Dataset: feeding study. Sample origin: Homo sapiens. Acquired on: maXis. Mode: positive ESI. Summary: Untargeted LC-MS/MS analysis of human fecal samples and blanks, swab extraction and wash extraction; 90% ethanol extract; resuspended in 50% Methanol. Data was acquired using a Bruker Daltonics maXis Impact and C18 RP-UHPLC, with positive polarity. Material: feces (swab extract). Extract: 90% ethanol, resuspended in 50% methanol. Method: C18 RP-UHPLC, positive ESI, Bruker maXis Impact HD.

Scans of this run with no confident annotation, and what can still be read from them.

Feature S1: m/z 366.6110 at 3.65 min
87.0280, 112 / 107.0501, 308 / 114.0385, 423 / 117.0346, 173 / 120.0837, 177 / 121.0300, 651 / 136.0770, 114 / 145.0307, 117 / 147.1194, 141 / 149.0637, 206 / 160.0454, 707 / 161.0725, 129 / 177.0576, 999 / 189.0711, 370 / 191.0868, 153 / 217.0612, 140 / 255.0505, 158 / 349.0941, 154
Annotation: Fragments with one fitting formula: 136.0770 C8H10NO+, 107.0501 C7H7O+. Formula: undetermined. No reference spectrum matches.

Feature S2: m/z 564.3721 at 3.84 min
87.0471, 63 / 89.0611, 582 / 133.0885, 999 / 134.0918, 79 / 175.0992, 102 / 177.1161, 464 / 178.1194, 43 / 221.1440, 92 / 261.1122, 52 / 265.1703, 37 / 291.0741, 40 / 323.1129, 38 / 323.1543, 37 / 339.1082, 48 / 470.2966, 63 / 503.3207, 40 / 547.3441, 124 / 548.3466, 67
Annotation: Best ion formula, uncertain: C28H54NO10+. This spectrum alone may not be enough to confirm it.
Fragment ions: 89.0611: C4H9O2+; 261.1122: C15H17O4+; 470.2966: C21H44NO10+ (loss of C7H10); 503.3207: C26H47O9+ (loss of C2H7NO); 547.3441: C28H51O10+ (loss of NH3); 548.3466: C27H50NO10+ (loss of CH4)

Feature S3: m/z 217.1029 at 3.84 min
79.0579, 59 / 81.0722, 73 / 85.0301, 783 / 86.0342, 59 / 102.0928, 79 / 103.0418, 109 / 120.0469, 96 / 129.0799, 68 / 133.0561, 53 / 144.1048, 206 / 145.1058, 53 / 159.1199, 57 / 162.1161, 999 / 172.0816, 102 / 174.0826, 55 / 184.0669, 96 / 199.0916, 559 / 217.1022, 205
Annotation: Precursor loses H2O to 199.0916, CH3NO to 172.0816. Formula: undetermined. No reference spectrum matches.

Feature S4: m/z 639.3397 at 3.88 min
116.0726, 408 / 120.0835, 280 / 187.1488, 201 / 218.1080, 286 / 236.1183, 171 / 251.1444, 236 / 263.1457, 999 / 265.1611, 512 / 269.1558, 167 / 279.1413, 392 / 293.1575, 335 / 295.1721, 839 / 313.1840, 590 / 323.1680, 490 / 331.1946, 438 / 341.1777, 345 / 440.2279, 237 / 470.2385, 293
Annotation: Formula: undetermined. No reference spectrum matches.

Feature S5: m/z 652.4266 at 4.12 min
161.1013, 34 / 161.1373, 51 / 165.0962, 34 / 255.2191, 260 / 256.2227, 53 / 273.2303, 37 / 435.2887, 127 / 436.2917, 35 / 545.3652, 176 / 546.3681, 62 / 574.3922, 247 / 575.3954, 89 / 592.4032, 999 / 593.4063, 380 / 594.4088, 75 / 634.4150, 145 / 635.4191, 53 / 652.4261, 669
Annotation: Precursor loses H2O to 634.4150, C2H4O2 to 592.4032. Formula: undetermined. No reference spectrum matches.

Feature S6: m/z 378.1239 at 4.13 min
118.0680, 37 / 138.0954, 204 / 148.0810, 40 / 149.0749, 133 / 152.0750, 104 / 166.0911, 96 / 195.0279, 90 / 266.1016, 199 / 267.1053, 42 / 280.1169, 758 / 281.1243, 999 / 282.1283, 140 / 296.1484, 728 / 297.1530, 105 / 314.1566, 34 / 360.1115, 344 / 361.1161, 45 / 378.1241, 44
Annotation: Precursor loses H2O to 360.1115. Formula: undetermined. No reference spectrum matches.

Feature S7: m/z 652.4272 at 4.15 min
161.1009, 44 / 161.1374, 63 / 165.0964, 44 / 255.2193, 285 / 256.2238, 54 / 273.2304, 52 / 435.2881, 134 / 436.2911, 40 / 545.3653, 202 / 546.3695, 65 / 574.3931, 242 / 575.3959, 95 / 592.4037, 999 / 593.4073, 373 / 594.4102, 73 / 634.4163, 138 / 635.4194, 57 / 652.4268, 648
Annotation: Precursor loses H2O to 634.4163, C2H4O2 to 592.4037. Formula: undetermined. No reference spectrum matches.

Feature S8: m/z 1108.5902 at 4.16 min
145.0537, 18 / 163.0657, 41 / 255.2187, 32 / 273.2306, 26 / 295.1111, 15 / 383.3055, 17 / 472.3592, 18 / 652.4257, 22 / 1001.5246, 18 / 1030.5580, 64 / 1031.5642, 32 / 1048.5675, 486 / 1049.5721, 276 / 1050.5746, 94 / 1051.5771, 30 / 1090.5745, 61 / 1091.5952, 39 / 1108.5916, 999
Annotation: Precursor loses H2O to 1090.5745, C2H4O2 to 1048.5675. Formula: undetermined. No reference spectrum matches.

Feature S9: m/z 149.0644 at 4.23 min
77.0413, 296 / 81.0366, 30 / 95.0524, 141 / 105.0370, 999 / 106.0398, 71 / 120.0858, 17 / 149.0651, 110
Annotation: Tentative formulas, best first: C6H13O2S+ 0.21. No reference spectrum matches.

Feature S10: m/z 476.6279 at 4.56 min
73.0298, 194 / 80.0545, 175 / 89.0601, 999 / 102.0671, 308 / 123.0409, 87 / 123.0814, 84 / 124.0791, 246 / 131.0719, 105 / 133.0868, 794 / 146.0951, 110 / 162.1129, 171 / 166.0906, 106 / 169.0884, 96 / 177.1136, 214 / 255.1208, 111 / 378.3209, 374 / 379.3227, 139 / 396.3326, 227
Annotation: Fragments with one fitting formula: 89.0601 C4H9O2+, 73.0298 C3H5O2+. Formula: undetermined. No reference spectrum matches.

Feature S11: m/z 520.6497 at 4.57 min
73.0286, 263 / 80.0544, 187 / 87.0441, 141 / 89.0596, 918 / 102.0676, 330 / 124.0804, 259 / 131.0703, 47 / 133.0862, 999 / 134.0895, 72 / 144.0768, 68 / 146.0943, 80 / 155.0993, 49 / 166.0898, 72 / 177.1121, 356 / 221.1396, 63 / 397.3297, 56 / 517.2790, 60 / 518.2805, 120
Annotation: Fragments with one fitting formula: 89.0596 C4H9O2+, 87.0441 C4H7O2+, 73.0286 C3H5O2+. Formula: undetermined. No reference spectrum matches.

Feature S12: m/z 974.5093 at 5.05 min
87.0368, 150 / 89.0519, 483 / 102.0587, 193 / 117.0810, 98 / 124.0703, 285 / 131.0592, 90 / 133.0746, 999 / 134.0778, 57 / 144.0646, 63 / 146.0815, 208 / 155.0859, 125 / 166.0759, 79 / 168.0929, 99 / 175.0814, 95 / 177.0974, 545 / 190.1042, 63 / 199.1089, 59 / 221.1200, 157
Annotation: Fragments with one fitting formula: 155.0859 C12H11+, 146.0815 C6H12NO3+. Formula: undetermined. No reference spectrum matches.

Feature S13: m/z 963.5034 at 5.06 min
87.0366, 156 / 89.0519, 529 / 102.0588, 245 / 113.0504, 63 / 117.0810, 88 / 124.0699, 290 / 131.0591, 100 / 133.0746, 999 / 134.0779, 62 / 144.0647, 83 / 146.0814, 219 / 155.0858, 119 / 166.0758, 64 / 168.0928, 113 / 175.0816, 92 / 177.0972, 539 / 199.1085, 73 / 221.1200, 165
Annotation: Fragments with one fitting formula: 155.0858 C12H11+, 146.0814 C6H12NO3+. Formula: undetermined. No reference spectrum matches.

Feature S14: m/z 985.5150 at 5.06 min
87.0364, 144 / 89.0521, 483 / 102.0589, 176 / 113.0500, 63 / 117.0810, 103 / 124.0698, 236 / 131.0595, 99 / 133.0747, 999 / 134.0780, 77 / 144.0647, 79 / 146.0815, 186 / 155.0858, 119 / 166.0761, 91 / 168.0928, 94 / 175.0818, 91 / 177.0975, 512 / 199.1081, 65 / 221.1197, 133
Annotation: Fragments with one fitting formula: 155.0858 C12H11+, 146.0815 C6H12NO3+. Formula: undetermined. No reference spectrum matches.

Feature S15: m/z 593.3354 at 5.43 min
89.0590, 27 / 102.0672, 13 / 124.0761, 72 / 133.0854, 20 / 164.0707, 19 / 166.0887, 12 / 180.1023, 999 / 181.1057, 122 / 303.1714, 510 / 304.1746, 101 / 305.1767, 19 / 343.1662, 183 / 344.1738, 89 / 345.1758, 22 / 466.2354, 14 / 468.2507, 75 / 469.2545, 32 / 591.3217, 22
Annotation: [M+H]+ of C33H44N4O6; best candidate, uncertain: Urobilinogen, CCC1=C(C)C(Cc2[nH]c(Cc3[nH]c(CC4NC(=O)C(C)=C4CC)c(C)c3CCC(=O)O)c(CCC(=O)O)c2C)NC1=O.
Fragment ions: 124.0761: C7H10NO+; 180.1023: C10H14NO2+; 303.1714: C17H23N2O3+; 343.1662: C19H23N2O4+
Structure candidates for C33H44N4O6 [M+H]+, most likely first: Urobilinogen, CCC1=C(C)C(Cc2[nH]c(Cc3[nH]c(CC4NC(=O)C(C)=C4CC)c(C)c3CCC(=O)O)c(CCC(=O)O)c2C)NC1=O 0.69; CCC1=C(C)C(Cc2[nH]c(Cc3[nH]c(CC4NC(=O)C(CC)=C4C)c(C)c3CCC(=O)O)c(CCC(=O)O)c2C)NC1=O 0.06; something else 0.25

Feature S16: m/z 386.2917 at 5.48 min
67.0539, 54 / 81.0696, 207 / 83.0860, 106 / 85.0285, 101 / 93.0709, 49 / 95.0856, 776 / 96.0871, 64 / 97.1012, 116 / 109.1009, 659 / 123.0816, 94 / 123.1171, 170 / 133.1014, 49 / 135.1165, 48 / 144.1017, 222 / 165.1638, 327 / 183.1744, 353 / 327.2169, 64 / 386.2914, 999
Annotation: C21H40NO5+; most likely C21H39NO5 as [M+H]+. No structure assigned.
Fragment ions: 67.0539: C5H7+; 81.0696: C6H9+; 83.0860: C6H11+; 85.0285: C4H5O2+; 93.0709: C7H9+; 95.0856: C7H11+; 97.1012: C7H13+; 109.1009: C8H13+; 123.1171: C9H15+; 133.1014: C10H13+; 135.1165: C10H15+; 144.1017: C7H14NO2+; 165.1638: C12H21+; 183.1744: C12H23O+; 327.2169: C18H31O5+ (loss of C3H9N); 386.2914: C21H40NO5+ precursor

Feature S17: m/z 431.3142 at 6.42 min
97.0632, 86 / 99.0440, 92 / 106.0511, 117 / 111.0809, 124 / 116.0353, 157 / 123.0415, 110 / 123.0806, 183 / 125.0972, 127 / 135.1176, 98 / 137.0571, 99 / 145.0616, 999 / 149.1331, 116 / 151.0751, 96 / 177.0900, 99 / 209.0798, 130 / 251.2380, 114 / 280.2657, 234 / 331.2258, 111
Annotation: Fragments with one fitting formula: 149.1331 C11H17+, 135.1176 C10H15+, 125.0972 C8H13O+. Tentative formulas, best first: C22H43N2O6+ 0.21. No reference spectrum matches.

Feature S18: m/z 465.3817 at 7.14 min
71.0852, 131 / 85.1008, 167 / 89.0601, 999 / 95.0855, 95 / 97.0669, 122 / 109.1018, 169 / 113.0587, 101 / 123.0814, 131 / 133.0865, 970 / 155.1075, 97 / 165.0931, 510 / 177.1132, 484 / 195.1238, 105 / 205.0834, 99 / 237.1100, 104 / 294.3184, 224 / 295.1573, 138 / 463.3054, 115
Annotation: Best ion formula, uncertain: C25H53O7+. This scan alone may not settle the call.
Fragment ions: 71.0852: C5H11+; 85.1008: C6H13+; 95.0855: C7H11+; 109.1018: C8H13+; 113.0587: C6H9O2+; 155.1075: C9H15O2+; 195.1238: C8H19O5+
Structure candidates for C25H52O7 [M+H]+, most likely first: CCCCCCCCCCCCCOCCOCCOCCOCCOCCOCCO 0.31; CC(C)CCCCCCCCCCOCCOCCOCCOCCOCCOCCO 0.03; something else 0.66

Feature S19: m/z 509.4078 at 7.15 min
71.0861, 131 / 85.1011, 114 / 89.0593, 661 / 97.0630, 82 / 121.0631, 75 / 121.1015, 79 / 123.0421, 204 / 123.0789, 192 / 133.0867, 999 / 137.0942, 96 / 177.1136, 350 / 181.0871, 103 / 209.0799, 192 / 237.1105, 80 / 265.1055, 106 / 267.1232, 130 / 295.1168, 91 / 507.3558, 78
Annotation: C27H57O8+; most likely C27H56O8 as [M+H]+. No structure assigned. This scan alone may not settle the call.
Fragment ions: 71.0861: C5H11+; 85.1011: C6H13+; 121.1015: C9H13+; 181.0871: C10H13O3+
Structure candidates for C27H56O8 [M+H]+, most likely first: CCCCCCCCCCCCCOCCOCCOCCOCCOCCOCCOCCO 0.10; CC(C)CCCCCCCCCCOCCOCCOCCOCCOCCOCCOCCO 0.08; something else 0.82

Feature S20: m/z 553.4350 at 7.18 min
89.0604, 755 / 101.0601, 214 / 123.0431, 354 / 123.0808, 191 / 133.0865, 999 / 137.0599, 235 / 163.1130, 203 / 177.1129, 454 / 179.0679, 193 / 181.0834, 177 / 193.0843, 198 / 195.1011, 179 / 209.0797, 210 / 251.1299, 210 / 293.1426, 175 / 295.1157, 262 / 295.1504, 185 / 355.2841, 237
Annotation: C29H61O9+; most likely C29H60O9 as [M+H]+. No structure assigned. This scan alone may not settle the call.
Fragment ions: 89.0604: C4H9O2+; 101.0601: C5H9O2+; 123.0431: C7H7O2+; 133.0865: C6H13O3+; 137.0599: C8H9O2+; 163.1130: C11H15O+; 177.1129: C8H17O4+; 195.1011: C11H15O3+; 209.0797: C11H13O4+; 251.1299: C14H19O4+
Structure candidates for C29H60O9 [M+H]+, most likely first: CCCCCCCCCCCCCOCCOCCOCCOCCOCCOCCOCCOCCO 0.20; something else 0.80

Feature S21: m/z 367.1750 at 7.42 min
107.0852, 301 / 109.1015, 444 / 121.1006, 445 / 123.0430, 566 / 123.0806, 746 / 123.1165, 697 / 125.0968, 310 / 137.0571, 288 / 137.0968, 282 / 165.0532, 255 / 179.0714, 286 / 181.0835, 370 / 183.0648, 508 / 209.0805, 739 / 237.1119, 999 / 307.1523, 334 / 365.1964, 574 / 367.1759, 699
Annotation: Best ion formula, uncertain: C19H27O7+. This scan alone may not settle the call.
Fragment ions: 107.0852: C8H11+; 109.1015: C8H13+; 121.1006: C9H13+; 123.0430: C7H7O2+; 123.1165: C9H15+; 125.0968: C8H13O+; 137.0968: C9H13O+; 179.0714: C10H11O3+; 183.0648: C9H11O4+; 209.0805: C11H13O4+; 237.1119: C13H17O4+; 307.1523: C17H23O5+ (loss of C2H4O2); 367.1759: C19H27O7+ precursor
Structure candidates for C19H28O8 [M+H-H2O]+, most likely first: Artesunate, CC1CCC2C(C)C(OC(=O)CCC(=O)O)OC3OC4(C)CCC1C32OO4 0.30; something else 0.70

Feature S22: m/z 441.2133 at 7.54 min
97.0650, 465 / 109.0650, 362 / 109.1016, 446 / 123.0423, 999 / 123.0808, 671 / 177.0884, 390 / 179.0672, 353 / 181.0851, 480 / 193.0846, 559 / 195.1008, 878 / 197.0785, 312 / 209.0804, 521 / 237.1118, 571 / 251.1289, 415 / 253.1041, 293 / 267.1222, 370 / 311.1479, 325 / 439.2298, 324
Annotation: Fragments with one fitting formula: 109.1016 C8H13+. Formula: undetermined. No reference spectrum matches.

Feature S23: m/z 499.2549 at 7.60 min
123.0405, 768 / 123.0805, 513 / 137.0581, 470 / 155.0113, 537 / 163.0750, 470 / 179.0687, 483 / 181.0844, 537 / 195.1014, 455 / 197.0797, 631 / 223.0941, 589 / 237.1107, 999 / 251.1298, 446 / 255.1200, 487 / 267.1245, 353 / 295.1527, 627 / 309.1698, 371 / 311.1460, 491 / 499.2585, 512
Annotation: Tentative formulas, best first: C23H40NaO10+ 0.08. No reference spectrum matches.

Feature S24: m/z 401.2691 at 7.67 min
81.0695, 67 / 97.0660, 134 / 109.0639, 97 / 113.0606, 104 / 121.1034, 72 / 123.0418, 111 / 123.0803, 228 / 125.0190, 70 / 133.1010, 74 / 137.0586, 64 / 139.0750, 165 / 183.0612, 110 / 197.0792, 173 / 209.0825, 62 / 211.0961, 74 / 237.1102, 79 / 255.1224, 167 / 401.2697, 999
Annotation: Best ion formula, uncertain: C25H37O4+.
Fragment ions: 81.0695: C6H9+; 97.0660: C6H9O+; 109.0639: C7H9O+; 113.0606: C6H9O2+; 133.1010: C10H13+; 137.0586: C8H9O2+; 139.0750: C8H11O2+; 209.0825: C11H13O4+; 211.0961: C11H15O4+; 401.2697: C25H37O4+ precursor
Structure candidates for C25H36O4 [M+H]+, most likely first: CC(=O)OCCCC12CCC3C(CCC4=CC(=O)CCC43C)C1CCC2C(C)=O 0.07; CC(=O)OC1(C(C)=O)C(C)CCC2C3CCC4=CC(=O)CCC4(C)C3CCC21C 0.05; something else 0.88

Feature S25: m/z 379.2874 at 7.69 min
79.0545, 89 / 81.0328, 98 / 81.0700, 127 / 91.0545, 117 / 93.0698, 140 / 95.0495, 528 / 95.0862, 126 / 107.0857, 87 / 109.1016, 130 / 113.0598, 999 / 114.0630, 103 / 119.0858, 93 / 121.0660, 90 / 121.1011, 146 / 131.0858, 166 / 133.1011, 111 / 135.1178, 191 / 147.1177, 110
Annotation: C23H39O4+; most likely C23H38O4 as [M+H]+. No structure assigned.
Fragment ions: 79.0545: C6H7+; 81.0328: C5H5O+; 81.0700: C6H9+; 91.0545: C7H7+; 93.0698: C7H9+; 95.0495: C6H7O+; 95.0862: C7H11+; 107.0857: C8H11+; 109.1016: C8H13+; 113.0598: C6H9O2+; 119.0858: C9H11+; 121.0660: C8H9O+; 121.1011: C9H13+; 131.0858: C10H11+; 133.1011: C10H13+; 135.1178: C10H15+; 147.1177: C11H15+
Structure candidates for C23H38O4 [M+H]+, most likely first: Persenone A, CCCCCC=CCC=CCCCCCC=CC(=O)CC(O)COC(C)=O 0.31; something else 0.69
